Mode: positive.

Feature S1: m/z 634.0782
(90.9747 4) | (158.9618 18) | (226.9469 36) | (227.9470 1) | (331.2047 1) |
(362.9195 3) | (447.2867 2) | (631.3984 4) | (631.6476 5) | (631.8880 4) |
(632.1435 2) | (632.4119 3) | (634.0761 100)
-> Reads as inorganic or metal-containing ion. Confidence 0.80. Eluted at 603 s.

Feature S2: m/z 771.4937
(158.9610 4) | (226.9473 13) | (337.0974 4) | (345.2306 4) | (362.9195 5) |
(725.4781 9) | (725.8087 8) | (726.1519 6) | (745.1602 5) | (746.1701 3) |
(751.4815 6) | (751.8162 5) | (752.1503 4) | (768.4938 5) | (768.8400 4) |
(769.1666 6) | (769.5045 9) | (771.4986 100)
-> No confident formula. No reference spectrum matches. Eluted at 585 s.

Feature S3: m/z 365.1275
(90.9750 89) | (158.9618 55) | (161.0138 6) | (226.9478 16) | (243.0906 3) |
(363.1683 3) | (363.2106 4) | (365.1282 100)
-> Formula candidates: C15H27O6P2+, score 0.13. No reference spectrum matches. Eluted at 663 s.

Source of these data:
Organism: Homo sapiens
Instrument: impact
Sample: material: feces; method: C18 reverse phase, positive ESI, Bruker Maxis Impact; extract: methanol-water (1:1); clinical group: type 1 diabetes
Study: SEED Grants - - Fecal
Tags: GNPS, SEED Grants, Metabolomics, Fecal
Repository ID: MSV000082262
